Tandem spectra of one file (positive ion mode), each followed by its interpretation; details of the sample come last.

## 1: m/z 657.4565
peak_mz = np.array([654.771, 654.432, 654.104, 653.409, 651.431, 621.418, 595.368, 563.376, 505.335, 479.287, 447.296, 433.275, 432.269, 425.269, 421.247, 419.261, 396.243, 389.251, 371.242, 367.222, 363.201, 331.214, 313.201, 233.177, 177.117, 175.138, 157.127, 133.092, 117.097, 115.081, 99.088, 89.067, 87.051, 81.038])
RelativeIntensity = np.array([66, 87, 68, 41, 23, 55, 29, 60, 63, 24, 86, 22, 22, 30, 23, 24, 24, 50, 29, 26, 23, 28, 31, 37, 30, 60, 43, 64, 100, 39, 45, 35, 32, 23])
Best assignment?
Best ion formula, uncertain: C34H66NaO10+. This spectrum alone may not be enough to confirm it. Much of the strong signal is not assigned to this ion. Elutes at 9.6 min.

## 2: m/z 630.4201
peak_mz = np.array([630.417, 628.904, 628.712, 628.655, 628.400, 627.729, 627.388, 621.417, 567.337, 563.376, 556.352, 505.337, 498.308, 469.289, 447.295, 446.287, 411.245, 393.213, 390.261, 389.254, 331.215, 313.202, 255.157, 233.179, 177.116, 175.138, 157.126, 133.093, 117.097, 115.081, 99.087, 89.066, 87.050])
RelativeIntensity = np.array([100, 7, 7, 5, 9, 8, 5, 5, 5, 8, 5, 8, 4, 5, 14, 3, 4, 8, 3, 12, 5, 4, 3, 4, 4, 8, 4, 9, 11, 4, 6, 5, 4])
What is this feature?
Likely siloxane background ion. A better scan would help confirm this. Elutes at 9.0 min.

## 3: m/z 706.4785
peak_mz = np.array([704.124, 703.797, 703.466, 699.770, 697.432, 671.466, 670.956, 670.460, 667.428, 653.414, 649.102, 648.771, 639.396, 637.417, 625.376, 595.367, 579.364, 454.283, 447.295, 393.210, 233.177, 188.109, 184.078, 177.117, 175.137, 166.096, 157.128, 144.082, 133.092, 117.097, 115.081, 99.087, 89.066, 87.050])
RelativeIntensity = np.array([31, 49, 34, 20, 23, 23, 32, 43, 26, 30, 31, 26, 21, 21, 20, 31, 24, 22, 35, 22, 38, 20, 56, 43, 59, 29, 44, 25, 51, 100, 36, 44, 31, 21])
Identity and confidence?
Neutral losses: 2 H2O to 670.460. By mass alone: 144.082 C10H10N+. Elutes at 9.0 min.

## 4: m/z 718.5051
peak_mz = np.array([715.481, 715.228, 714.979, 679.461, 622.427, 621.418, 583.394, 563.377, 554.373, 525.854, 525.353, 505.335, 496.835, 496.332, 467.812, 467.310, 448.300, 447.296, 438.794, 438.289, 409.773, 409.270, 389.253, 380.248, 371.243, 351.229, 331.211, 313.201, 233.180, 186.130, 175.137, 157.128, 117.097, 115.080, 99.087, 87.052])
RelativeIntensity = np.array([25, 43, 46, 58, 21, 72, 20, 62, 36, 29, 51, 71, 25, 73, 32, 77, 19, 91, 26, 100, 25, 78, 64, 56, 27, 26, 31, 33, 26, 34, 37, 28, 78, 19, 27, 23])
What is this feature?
Tentative formulas, best first: C38H73NO9P+, score 0.16. Elutes at 11.7 min.

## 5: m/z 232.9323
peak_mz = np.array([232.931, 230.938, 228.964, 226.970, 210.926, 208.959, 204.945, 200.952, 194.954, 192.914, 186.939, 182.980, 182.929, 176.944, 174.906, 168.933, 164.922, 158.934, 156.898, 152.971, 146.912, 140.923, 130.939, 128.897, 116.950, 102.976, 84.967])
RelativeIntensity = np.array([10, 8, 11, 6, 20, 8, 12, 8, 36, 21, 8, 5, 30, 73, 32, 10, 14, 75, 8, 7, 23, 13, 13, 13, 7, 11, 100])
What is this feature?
Likely inorganic or metal-containing ion. Elutes at 12.5 min.

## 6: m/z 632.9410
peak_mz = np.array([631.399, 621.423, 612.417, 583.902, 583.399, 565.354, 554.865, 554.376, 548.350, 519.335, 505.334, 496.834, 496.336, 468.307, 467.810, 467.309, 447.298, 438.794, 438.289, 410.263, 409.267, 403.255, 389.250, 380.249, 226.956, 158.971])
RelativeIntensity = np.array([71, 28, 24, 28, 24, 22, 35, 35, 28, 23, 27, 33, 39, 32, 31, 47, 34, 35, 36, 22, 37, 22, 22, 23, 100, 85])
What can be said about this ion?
Likely inorganic or metal-containing ion. A better scan would help confirm this. Elutes at 11.8 min.

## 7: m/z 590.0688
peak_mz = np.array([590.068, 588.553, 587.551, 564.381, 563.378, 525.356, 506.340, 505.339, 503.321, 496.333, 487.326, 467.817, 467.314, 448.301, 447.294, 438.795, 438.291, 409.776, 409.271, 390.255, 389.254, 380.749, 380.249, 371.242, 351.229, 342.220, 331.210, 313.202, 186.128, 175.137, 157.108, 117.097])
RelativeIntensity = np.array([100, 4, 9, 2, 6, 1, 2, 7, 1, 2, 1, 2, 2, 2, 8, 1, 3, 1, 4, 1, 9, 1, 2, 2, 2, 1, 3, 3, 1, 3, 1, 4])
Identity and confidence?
Likely inorganic or metal-containing ion. A better scan would help confirm this. Elutes at 10.1 min.

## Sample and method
Source: Mus musculus
Acquired on: impact
Extract: 50% methanol
Infection phase: post
Material: feces
Time: day 3 post-infection
Treatment: Trypanosoma cruzi infection (CL+Luc)
Method: LC-MS C18 positive ESI, maXis Impact
Latitude and longitude as deposited: 32.84 N, 117.26 W
Health: Chagas disease (infected)
Keywords: Chagas, fecal, Trypanosoma cruzi
